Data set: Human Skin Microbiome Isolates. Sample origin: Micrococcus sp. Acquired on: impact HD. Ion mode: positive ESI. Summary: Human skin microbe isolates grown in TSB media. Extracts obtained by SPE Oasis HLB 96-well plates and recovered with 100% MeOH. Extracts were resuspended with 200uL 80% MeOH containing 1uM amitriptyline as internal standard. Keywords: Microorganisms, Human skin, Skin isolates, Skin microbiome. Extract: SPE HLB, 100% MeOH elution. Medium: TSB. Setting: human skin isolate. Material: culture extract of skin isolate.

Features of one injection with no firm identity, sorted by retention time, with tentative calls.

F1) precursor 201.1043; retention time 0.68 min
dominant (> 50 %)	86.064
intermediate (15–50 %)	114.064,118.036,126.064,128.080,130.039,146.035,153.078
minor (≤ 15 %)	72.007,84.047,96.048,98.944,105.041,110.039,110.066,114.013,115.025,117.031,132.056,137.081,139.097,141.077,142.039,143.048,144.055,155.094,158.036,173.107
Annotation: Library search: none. No formula scored well.

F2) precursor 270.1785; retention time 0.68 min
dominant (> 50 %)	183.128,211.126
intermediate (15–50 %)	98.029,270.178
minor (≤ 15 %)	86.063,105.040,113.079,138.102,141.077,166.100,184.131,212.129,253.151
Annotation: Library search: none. No formula scored well.

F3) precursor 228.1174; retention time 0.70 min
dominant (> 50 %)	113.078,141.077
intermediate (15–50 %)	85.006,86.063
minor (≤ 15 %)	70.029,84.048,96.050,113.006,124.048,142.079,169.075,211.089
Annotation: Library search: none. No formula scored well. Low-mass fragments fit 70.029 C3H4NO+.

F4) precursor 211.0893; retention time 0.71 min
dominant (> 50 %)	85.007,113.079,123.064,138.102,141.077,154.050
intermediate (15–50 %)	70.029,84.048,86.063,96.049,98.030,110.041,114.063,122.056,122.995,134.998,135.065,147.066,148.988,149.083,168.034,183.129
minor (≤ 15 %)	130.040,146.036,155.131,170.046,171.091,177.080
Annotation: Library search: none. No formula scored well. Low-mass fragments fit 135.065 C5H11O4+.

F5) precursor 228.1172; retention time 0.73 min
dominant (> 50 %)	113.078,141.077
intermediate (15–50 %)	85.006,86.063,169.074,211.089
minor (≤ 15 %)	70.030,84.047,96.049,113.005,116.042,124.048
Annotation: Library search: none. No formula scored well. Neutral losses: NH3 to 211.089.

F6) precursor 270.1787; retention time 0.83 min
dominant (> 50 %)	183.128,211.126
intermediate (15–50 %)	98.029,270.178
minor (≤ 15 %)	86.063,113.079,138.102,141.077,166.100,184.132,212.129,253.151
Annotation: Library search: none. No formula scored well.

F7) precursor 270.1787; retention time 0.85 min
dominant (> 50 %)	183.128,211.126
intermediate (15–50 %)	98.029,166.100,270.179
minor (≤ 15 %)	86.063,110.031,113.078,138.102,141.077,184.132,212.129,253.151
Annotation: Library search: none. No formula scored well.

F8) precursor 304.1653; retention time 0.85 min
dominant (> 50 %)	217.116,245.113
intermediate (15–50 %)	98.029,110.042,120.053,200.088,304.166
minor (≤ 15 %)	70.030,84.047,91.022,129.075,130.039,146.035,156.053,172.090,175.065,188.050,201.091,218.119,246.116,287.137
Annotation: Probably not a sample metabolite as such: magnesium adduct ion, MgC14H29O3Cl+. (p = 0.91)

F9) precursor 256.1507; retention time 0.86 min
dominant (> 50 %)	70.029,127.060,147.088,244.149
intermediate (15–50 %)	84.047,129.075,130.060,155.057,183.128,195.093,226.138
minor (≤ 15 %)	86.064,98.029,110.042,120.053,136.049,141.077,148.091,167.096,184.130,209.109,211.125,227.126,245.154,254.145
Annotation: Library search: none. No formula scored well. Low-mass fragments fit 141.077 C5H9N4O+.

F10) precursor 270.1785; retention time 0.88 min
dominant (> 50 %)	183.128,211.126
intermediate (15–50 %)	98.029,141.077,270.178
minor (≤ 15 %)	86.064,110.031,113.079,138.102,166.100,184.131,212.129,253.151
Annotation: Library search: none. No formula scored well.

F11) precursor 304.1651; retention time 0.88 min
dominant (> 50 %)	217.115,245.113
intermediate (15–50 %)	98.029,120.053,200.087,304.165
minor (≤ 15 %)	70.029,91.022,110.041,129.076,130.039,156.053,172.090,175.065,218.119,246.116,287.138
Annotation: Probably not a sample metabolite as such: magnesium adduct ion, MgC14H29O3Cl+. (p = 0.91)

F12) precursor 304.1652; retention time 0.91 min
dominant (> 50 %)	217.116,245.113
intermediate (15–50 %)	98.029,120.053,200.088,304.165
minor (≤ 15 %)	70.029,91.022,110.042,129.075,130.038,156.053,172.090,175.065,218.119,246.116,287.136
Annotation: Probably not a sample metabolite as such: magnesium adduct ion, MgC14H29O3Cl+. (p = 0.91)

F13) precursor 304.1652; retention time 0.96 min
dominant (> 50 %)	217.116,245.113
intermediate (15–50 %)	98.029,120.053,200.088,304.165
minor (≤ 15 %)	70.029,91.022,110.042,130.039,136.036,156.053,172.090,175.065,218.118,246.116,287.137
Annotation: Probably not a sample metabolite as such: magnesium adduct ion, MgC14H29O3Cl+. (p = 0.91)

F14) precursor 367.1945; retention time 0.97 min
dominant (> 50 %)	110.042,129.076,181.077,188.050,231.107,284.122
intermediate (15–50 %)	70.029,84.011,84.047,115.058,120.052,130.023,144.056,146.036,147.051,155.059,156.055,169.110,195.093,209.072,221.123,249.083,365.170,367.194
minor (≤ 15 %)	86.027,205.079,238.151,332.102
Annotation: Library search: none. No formula scored well. Neutral losses: C5H7NO3 to 238.151. Low-mass fragments fit 144.056 C8H6N3+, 70.029 C3H4NO+.

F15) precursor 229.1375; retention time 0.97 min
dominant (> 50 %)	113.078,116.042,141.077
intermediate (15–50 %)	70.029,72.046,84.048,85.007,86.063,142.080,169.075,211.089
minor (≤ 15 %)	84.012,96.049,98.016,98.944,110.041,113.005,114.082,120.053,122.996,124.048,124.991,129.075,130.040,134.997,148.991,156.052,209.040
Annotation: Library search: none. No formula scored well. Low-mass fragments fit 70.029 C3H4NO+.

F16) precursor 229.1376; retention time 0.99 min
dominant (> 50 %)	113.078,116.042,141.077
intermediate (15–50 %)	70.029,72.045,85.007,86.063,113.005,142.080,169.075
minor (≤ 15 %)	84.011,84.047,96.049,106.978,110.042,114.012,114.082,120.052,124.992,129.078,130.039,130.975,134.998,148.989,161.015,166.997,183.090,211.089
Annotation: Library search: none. No formula scored well. Low-mass fragments fit 70.029 C3H4NO+.

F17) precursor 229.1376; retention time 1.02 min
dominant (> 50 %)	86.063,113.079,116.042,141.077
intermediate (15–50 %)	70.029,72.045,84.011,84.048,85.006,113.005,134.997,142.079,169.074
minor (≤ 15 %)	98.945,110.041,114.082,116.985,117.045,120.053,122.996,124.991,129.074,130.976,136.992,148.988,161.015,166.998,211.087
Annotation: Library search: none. No formula scored well. Low-mass fragments fit 70.029 C3H4NO+.

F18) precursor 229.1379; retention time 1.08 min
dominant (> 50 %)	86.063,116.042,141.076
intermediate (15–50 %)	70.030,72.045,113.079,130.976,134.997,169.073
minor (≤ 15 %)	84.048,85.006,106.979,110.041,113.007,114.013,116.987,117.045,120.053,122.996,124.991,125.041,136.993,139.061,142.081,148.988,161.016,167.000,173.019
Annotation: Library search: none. No formula scored well. Low-mass fragments fit 72.045 C3H6NO+.

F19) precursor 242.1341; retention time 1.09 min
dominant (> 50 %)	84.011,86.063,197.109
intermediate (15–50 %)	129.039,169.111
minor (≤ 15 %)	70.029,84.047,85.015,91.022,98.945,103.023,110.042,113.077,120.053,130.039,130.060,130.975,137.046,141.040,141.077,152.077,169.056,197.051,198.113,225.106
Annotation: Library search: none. No formula scored well. Low-mass fragments fit 141.077 C5H9N4O+.
